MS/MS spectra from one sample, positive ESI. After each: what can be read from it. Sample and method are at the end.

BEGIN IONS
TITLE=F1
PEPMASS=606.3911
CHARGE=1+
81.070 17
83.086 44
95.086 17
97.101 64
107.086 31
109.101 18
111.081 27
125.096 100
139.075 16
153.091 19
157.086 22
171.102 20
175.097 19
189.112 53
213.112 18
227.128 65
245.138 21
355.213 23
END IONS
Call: Tentative formulas, best first: C36H52N3O5+, score 0.24. Fragments with one fitting formula: 171.102 C9H15O3+, 157.086 C8H13O3+, 111.081 C7H11O+, 109.101 C8H13+, 107.086 C8H11+, 97.101 C7H13+, 95.086 C7H11+, 83.086 C6H11+, 81.070 C6H9+. Retention time: 5.7 min.

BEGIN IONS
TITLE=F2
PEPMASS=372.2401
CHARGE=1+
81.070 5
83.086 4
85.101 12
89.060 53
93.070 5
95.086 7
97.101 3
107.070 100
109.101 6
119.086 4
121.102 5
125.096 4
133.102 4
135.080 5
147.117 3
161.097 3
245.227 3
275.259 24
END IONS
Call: [M+NH4]+ of C16H34O6S; probably 2-(2-dodecoxyethoxy)ethyl hydrogen sulfate, CCCCCCCCCCCCOCCOCCOS(=O)(=O)O or a near isomer. Likely class: Organic sulfuric acids and derivatives. (p = 0.72). Retention time: 5.7 min.
Annotated peaks: 81.070 C6H9+; 85.101 C6H13+; 89.060 C4H9O2+; 93.070 C7H9+; 95.086 C7H11+; 107.070 C4H11O3+; 109.101 C8H13+; 133.102 C10H13+; 275.259 C16H35O3+ (H3NO3S lost)
Structure candidates for C16H34O6S [M+NH4]+, most likely first: 0.72 2-(2-dodecoxyethoxy)ethyl hydrogen sulfate, CCCCCCCCCCCCOCCOCCOS(=O)(=O)O; 0.28 something else

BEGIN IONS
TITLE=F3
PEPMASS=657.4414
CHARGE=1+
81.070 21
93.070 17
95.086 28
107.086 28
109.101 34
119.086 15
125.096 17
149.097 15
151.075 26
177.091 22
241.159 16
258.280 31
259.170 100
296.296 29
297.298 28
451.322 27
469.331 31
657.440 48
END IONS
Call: Fragments with one fitting formula: 149.097 C10H13O+, 119.086 C9H11+, 109.101 C8H13+, 107.086 C8H11+, 95.086 C7H11+, 93.070 C7H9+, 81.070 C6H9+. Retention time: 5.7 min.

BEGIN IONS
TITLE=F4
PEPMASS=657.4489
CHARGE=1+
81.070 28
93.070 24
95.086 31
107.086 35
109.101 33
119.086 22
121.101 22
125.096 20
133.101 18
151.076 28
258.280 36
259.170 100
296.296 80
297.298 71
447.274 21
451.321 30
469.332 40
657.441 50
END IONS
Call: Fragments with one fitting formula: 133.101 C10H13+, 119.086 C9H11+, 109.101 C8H13+, 107.086 C8H11+, 95.086 C7H11+, 93.070 C7H9+, 81.070 C6H9+. Retention time: 5.7 min.

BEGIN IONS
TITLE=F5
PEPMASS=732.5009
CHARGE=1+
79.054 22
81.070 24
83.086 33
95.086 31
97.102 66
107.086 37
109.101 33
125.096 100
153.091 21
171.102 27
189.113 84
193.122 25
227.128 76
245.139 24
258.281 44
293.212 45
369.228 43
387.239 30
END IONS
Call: Fragments with one fitting formula: 171.102 C9H15O3+, 109.101 C8H13+, 107.086 C8H11+, 97.102 C7H13+, 95.086 C7H11+, 83.086 C6H11+, 81.070 C6H9+, 79.054 C6H7+. Retention time: 5.8 min.

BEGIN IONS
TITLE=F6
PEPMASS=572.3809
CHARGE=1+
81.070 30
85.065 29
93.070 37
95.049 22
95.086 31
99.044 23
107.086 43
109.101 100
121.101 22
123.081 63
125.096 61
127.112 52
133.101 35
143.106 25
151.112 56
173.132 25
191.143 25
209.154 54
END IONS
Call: Ion C30H54NO9+, likely [M+NH4]+ of C30H50O9; structure open. A better scan would help confirm this. (p = 0.74). Retention time: 5.8 min.
Annotated peaks: 81.070 C6H9+; 85.065 C5H9O+; 93.070 C7H9+; 95.049 C6H7O+; 95.086 C7H11+; 99.044 C5H7O2+; 107.086 C8H11+; 109.101 C8H13+; 123.081 C8H11O+; 127.112 C8H15O+; 133.101 C10H13+; 143.106 C8H15O2+; 151.112 C10H15O+; 173.132 C13H17+; 191.143 C13H19O+; 209.154 C13H21O2+

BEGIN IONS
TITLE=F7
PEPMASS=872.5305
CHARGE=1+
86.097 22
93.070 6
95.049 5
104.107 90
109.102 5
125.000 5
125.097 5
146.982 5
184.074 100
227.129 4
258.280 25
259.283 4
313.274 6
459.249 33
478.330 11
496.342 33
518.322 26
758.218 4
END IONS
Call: Fragments with one fitting formula: 109.102 C8H13+, 104.107 C5H14NO+, 93.070 C7H9+, 86.097 C5H12N+. Retention time: 5.8 min.

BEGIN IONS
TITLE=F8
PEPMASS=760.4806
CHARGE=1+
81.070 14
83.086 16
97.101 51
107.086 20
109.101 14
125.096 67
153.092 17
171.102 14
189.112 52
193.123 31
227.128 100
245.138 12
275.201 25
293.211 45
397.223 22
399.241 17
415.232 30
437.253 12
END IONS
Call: Fragments with one fitting formula: 171.102 C9H15O3+, 109.101 C8H13+, 107.086 C8H11+, 97.101 C7H13+, 83.086 C6H11+, 81.070 C6H9+. Retention time: 5.8 min.

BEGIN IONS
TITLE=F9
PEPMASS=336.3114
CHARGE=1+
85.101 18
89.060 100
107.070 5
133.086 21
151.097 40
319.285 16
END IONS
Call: [M+NH4]+ of C18H38O4; probably Triethylene Glycol Monododecyl Ether, CCCCCCCCCCCCOCCOCCOCCO or a near isomer. (p = 0.72). Retention time: 5.8 min.
Annotated peaks: 85.101 C6H13+; 107.070 C4H11O3+; 151.097 C6H15O4+ (C12H27N lost); 319.285 C18H39O4+ (NH3 lost)
Structure candidates for C18H38O4 [M+NH4]+, most likely first: 0.72 Triethylene Glycol Monododecyl Ether, CCCCCCCCCCCCOCCOCCOCCO; 0.06 2-[2-[2-(10-methylundecoxy)ethoxy]ethoxy]ethanol, CC(C)CCCCCCCCCOCCOCCOCCO; 0.05 2-[2-[2-(3-methylundecoxy)ethoxy]ethoxy]ethanol, CCCCCCCCC(C)CCOCCOCCOCCO; 0.04 2-[2-[2-(9-methylundecoxy)ethoxy]ethoxy]ethanol, CCC(C)CCCCCCCCOCCOCCOCCO; 0.03 2-[2-[2-(5-methylundecoxy)ethoxy]ethoxy]ethanol, CCCCCCC(C)CCCCOCCOCCOCCO; 0.10 something else

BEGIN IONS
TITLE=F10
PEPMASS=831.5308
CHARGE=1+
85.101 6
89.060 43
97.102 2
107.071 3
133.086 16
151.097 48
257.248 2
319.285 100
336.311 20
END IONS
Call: Fragments with one fitting formula: 89.060 C4H9O2+, 85.101 C6H13+. Retention time: 5.8 min.

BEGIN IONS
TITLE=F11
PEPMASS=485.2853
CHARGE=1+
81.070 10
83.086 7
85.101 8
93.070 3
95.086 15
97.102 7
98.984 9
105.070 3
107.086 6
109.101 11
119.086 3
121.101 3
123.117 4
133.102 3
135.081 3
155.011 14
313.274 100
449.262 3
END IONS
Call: A weak lead: LPG 16:0, C22H45O9P, [M+H]+. (p = 0.68). Retention time: 5.8 min.
Annotated peaks: 81.070 C6H9+; 83.086 C6H11+; 85.101 C6H13+; 95.086 C7H11+; 97.102 C7H13+; 98.984 H4O4P+; 107.086 C8H11+; 109.101 C8H13+; 123.117 C9H15+; 155.011 C3H8O5P+; 313.274 C19H37O3+ (C3H9O6P lost)

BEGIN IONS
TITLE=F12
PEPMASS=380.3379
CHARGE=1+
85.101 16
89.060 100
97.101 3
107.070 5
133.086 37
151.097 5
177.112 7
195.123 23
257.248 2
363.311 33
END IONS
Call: [M+NH4]+ of C20H42O5; probably 3,6,9,12-Tetraoxatetracosan-1-ol, CCCCCCCCCCCCOCCOCCOCCOCCO or a near isomer. Likely class: Organooxygen compounds. (p = 0.83). Retention time: 5.9 min.
Annotated peaks: 85.101 C6H13+; 107.070 C4H11O3+; 151.097 C6H15O4+; 195.123 C8H19O5+ (C12H27N lost); 363.311 C20H43O5+ (NH3 lost)
Structure candidates for C20H42O5 [M+NH4]+, most likely first: 0.83 3,6,9,12-Tetraoxatetracosan-1-ol, CCCCCCCCCCCCOCCOCCOCCOCCO; 0.06 2-[2-[2-[2-(3-methylundecoxy)ethoxy]ethoxy]ethoxy]ethanol, CCCCCCCCC(C)CCOCCOCCOCCOCCO; 0.11 something else

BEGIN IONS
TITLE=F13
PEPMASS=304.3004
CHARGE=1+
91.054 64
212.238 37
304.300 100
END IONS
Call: [M]+ of C21H38N: Benzododecinium, CCCCCCCCCCCC[N+](C)(C)Cc1ccccc1, or an isomer much like it. Likely class: Benzene and substituted derivatives. (p = 0.97). Retention time: 5.9 min.
Annotated peaks: 91.054 C7H7+; 212.238 C14H30N+ (C7H8 lost); 304.300 C21H38N+ precursor
Structure candidates for C21H38N [M]+, most likely first: 0.97 Benzododecinium, CCCCCCCCCCCC[N+](C)(C)Cc1ccccc1; 0.03 something else

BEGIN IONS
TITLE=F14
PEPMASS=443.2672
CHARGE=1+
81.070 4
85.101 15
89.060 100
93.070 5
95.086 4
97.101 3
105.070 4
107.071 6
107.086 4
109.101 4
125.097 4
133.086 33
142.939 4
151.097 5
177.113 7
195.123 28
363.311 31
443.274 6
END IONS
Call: Ion formula probably C20H43O8S+. (p = 0.59). Retention time: 5.9 min.
Annotated peaks: 85.101 C6H13+; 89.060 C4H9O2+; 93.070 C7H9+; 95.086 C7H11+; 105.070 C8H9+; 107.071 C4H11O3+; 107.086 C8H11+; 109.101 C8H13+; 133.086 C6H13O3+; 151.097 C6H15O4+; 177.113 C8H17O4+; 195.123 C8H19O5+; 363.311 C20H43O5+ (SO3 lost)
Structure candidates for C20H42O8S [M+H]+, most likely first: 0.38 CCCCCCCCCCCCOCCOCCOCCOCCOS(=O)(=O)O; 0.62 something else

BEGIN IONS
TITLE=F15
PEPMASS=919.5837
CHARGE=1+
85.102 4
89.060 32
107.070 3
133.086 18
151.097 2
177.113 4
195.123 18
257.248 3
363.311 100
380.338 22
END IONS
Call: Fragments with one fitting formula: 133.086 C6H13O3+, 89.060 C4H9O2+. Retention time: 5.9 min.

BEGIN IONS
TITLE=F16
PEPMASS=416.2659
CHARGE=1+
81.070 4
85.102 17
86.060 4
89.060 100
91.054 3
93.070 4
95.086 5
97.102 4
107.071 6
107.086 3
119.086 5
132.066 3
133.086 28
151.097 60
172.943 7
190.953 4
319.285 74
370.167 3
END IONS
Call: [M+NH4]+ of C18H38O7S; a weak lead is 2-[2-(2-dodecoxyethoxy)ethoxy]ethyl hydrogen sulfate, CCCCCCCCCCCCOCCOCCOCCOS(=O)(=O)O or something close to it. Likely class: Organic sulfuric acids and derivatives. (p = 0.68). Retention time: 5.9 min.
Annotated peaks: 85.102 C6H13+; 89.060 C4H9O2+; 93.070 C7H9+; 95.086 C7H11+; 97.102 C7H13+; 107.071 C4H11O3+; 119.086 C9H11+; 133.086 C6H13O3+; 151.097 C6H15O4+; 319.285 C18H39O4+ (H3NO3S lost)
Structure candidates for C18H38O7S [M+NH4]+, most likely first: 0.68 2-[2-(2-dodecoxyethoxy)ethoxy]ethyl hydrogen sulfate, CCCCCCCCCCCCOCCOCCOCCOS(=O)(=O)O; 0.32 something else

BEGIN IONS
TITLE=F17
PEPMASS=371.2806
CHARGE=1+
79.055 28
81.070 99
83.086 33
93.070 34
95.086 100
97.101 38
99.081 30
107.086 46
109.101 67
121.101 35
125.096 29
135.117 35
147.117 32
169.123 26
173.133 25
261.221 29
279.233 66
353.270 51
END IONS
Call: A weak lead: MG 18:2;O, C21H38O5, [M+H]+. (p = 0.58). Retention time: 5.9 min.
Annotated peaks: 79.055 C6H7+; 81.070 C6H9+; 83.086 C6H11+; 93.070 C7H9+; 95.086 C7H11+; 97.101 C7H13+; 99.081 C6H11O+; 107.086 C8H11+; 109.101 C8H13+; 135.117 C10H15+; 147.117 C11H15+; 169.123 C10H17O2+; 173.133 C13H17+ (C8H22O5 lost); 261.221 C18H29O+ (C3H10O4 lost); 279.233 C18H31O2+ (C3H8O3 lost); 353.270 C21H37O4+ (H2O lost)

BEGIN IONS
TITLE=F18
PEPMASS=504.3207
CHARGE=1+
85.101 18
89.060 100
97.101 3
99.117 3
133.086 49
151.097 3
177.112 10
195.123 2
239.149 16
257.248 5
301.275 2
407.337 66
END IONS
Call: [M+NH4]+ of C22H46O9S; probably C12-alkyl-5-ethoxy-sulfate, CCCCCCCCCCCCOCCOCCOCCOCCOCCOS(=O)(=O)O or a near isomer. Likely class: Organic sulfuric acids and derivatives. (p = 0.74). Retention time: 5.9 min.
Annotated peaks: 85.101 C6H13+; 89.060 C4H9O2+; 133.086 C6H13O3+; 177.112 C8H17O4+; 239.149 C10H23O6+; 257.248 C16H33O2+; 407.337 C22H47O6+ (H3NO3S lost)
Structure candidates for C22H46O9S [M+NH4]+, most likely first: 0.74 C12-alkyl-5-ethoxy-sulfate, CCCCCCCCCCCCOCCOCCOCCOCCOCCOS(=O)(=O)O; 0.26 something else

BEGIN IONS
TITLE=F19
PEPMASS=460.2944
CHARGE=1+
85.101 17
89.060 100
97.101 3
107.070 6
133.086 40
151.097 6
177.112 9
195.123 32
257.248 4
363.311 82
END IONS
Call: [M+NH4]+ of C20H42O8S; probably CCCCCCCCCCCCOCCOCCOCCOCCOS(=O)(=O)O or a near isomer. Likely class: Organic sulfuric acids and derivatives. (p = 0.75). Retention time: 6.0 min.
Annotated peaks: 85.101 C6H13+; 89.060 C4H9O2+; 107.070 C4H11O3+; 133.086 C6H13O3+; 151.097 C6H15O4+; 177.112 C8H17O4+; 195.123 C8H19O5+; 257.248 C16H33O2+; 363.311 C20H43O5+ (H3NO3S lost)
Structure candidates for C20H42O8S [M+NH4]+, most likely first: 0.75 CCCCCCCCCCCCOCCOCCOCCOCCOS(=O)(=O)O; 0.25 something else

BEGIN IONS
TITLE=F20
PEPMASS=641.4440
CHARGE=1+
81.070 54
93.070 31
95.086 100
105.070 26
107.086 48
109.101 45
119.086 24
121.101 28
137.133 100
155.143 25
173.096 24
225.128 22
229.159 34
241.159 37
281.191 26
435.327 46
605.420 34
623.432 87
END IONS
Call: Ion formula probably C39H61O7+. This ion alone may not settle the call. (p = 0.78). Retention time: 6.0 min.
Annotated peaks: 81.070 C6H9+; 93.070 C7H9+; 95.086 C7H11+; 105.070 C8H9+; 107.086 C8H11+; 109.101 C8H13+; 119.086 C9H11+; 137.133 C10H17+; 155.143 C10H19O+; 173.096 C12H13O+; 225.128 C16H17O+; 229.159 C16H21O+; 241.159 C17H21O+; 281.191 C20H25O+; 435.327 C30H43O2+; 605.420 C39H57O5+ (2 H2O lost); 623.432 C39H59O6+ (H2O lost)

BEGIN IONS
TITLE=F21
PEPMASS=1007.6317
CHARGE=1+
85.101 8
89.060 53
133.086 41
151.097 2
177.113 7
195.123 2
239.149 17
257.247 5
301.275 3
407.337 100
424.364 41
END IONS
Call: Fragments with one fitting formula: 133.086 C6H13O3+, 89.060 C4H9O2+, 85.101 C6H13+. Retention time: 6.0 min.

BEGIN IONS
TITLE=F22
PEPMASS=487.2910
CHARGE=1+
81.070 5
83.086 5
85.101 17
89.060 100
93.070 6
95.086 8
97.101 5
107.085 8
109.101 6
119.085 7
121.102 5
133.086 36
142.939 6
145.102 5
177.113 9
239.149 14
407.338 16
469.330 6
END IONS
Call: [M+H]+ of C22H46O9S; a weak lead is C12-alkyl-5-ethoxy-sulfate, CCCCCCCCCCCCOCCOCCOCCOCCOCCOS(=O)(=O)O or something close to it. Likely class: Organic sulfuric acids and derivatives. (p = 0.57). Retention time: 6.0 min.
Annotated peaks: 81.070 C6H9+; 83.086 C6H11+; 85.101 C6H13+; 89.060 C4H9O2+; 93.070 C7H9+; 95.086 C7H11+; 97.101 C7H13+; 107.085 C8H11+; 109.101 C8H13+; 119.085 C9H11+; 133.086 C6H13O3+; 145.102 C11H13+; 177.113 C8H17O4+; 239.149 C10H23O6+; 407.338 C22H47O6+ (SO3 lost)
Structure candidates for C22H46O9S [M+H]+, most likely first: 0.57 C12-alkyl-5-ethoxy-sulfate, CCCCCCCCCCCCOCCOCCOCCOCCOCCOS(=O)(=O)O; 0.43 something else

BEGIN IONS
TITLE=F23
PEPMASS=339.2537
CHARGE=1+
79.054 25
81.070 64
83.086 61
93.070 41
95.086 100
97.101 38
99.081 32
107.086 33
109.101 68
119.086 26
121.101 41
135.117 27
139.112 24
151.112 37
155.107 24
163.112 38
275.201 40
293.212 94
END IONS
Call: A weak lead: FA 18:3;O2 ethyl ester, C20H34O4, [M+H]+. (p = 0.51). Retention time: 6.0 min.
Annotated peaks: 79.054 C6H7+; 81.070 C6H9+; 83.086 C6H11+; 93.070 C7H9+; 95.086 C7H11+; 97.101 C7H13+; 99.081 C6H11O+; 107.086 C8H11+; 109.101 C8H13+; 119.086 C9H11+; 135.117 C10H15+; 139.112 C9H15O+; 151.112 C10H15O+ (C10H20O3 lost); 155.107 C9H15O2+ (C11H20O2 lost); 163.112 C11H15O+ (C9H20O3 lost); 275.201 C18H27O2+ (C2H8O2 lost); 293.212 C18H29O3+ (C2H6O lost)

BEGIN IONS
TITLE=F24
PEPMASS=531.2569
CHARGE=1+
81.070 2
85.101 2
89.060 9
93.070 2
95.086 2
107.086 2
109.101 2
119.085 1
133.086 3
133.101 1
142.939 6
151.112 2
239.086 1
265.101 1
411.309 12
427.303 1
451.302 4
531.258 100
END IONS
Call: Mass differences fit SO3 to 451.302. Fragments with one fitting formula: 151.112 C10H15O+, 133.101 C10H13+, 133.086 C6H13O3+, 119.085 C9H11+, 109.101 C8H13+, 107.086 C8H11+, 95.086 C7H11+, 93.070 C7H9+, 89.060 C4H9O2+, 85.101 C6H13+, 81.070 C6H9+. Retention time: 6.0 min.

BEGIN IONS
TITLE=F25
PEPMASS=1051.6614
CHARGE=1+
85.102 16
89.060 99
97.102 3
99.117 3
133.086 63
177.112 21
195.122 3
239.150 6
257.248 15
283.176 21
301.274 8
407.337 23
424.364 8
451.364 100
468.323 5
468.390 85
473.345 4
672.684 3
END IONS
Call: Fragments with one fitting formula: 133.086 C6H13O3+, 89.060 C4H9O2+, 85.102 C6H13+. Retention time: 6.0 min.

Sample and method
Source given for the study: Homo sapiens
Instrument: Q Exactive
Run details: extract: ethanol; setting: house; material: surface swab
Data set: Homechem LCMS data
Repository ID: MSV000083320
